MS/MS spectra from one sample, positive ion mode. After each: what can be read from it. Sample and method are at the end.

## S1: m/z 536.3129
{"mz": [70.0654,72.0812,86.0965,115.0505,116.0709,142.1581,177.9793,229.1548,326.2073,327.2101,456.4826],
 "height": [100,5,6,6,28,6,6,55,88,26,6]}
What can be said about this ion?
Low-mass fragments fit 116.0709 C5H10NO2+, 115.0505 C4H7N2O2+, 86.0965 C5H12N+, 72.0812 C4H10N+, 70.0654 C4H8N+. Often a marker: 70.0654 (proline immonium); isomers are possible. Formula: undetermined. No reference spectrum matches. RT 5.2 min.

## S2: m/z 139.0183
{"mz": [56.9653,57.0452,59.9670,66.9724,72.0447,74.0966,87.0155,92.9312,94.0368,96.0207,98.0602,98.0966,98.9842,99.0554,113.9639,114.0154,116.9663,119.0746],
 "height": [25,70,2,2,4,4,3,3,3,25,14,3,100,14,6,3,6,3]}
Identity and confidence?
Low-mass fragments fit 57.0452 C2H5N2+. Formula: undetermined. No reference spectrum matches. RT 7.6 min.

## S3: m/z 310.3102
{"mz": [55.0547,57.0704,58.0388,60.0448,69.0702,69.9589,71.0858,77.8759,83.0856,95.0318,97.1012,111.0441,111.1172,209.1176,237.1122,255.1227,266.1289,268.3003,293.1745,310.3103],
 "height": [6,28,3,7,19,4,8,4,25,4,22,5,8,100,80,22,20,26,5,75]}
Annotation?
Likely formula C20H39NO ([M+H]+, ion C20H40NO+). Some main peaks are unassigned, so the spectrum may be mixed. RT 6.3 min.

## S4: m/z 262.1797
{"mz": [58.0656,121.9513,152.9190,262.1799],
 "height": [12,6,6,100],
 "label": ["C3H8N+","","","precursor"]}
What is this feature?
Ion formula C16H24NO2+; adduct and structure open. This scan alone may not settle the call. RT 6.8 min.
Possible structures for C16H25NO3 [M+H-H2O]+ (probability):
  Axomadol, COc1cccc(C2(O)CC(O)CCC2CN(C)C)c1: 0.25
  other: 0.75

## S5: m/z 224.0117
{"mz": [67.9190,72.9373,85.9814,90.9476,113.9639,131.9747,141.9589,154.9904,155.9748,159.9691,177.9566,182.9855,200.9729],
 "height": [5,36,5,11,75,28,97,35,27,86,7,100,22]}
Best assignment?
Reads as inorganic or metal-containing ion. RT 5.1 min.

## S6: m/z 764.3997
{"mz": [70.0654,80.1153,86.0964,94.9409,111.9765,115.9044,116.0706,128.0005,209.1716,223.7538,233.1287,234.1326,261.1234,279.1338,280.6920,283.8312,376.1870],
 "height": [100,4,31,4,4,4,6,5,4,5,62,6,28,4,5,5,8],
 "label": ["C4H8N+","","C5H12N+","","","","C5H10NO2+","","C6H21N6O2+","","C13H17N2O2+","","C14H17N2O3+","C14H19N2O4+","","","C19H26N3O5+"]}
Annotation?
Best ion formula, uncertain: C39H54N7O9+. RT 5.7 min.

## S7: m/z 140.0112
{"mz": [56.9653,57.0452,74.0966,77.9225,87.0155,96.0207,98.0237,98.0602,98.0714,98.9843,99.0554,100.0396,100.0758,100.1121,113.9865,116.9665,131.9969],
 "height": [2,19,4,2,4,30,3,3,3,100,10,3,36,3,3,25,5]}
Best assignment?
Mass differences fit CO2 to 96.0207. Formula: undetermined. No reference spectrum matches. RT 8.6 min.

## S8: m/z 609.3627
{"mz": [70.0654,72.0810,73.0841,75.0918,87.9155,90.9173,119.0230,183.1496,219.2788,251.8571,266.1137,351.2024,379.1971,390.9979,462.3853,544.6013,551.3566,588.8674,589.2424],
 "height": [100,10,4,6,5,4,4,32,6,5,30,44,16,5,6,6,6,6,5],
 "label": ["C4H8N+","C4H10N+","","C3H11N2+","","","","C10H19N2O+","","","C12H16N3O4+","","C18H27N4O5+","","","","C27H47N6O6+ (C2H2O2 lost)","",""]}
Best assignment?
Likely formula C29H48N6O8 ([M+H]+, ion C29H49N6O8+). RT 5.1 min.

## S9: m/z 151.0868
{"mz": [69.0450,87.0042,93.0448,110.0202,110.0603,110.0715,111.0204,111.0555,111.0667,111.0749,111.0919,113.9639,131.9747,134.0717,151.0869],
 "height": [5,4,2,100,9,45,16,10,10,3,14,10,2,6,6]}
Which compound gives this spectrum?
Best ion formula, uncertain: C8H11N2O+. Some main peaks are unassigned, so the spectrum may be mixed. RT 6.9 min.

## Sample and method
Organism: Staphylococcus aureus
Instrument: Q Exactive
Preparation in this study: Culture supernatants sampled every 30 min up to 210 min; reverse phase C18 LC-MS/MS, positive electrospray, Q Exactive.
This injection: method: C18 reverse phase, positive mode, Q Exactive; medium: cation-adjusted Mueller-Hinton broth; time: 090 min; material: culture supernatant
Data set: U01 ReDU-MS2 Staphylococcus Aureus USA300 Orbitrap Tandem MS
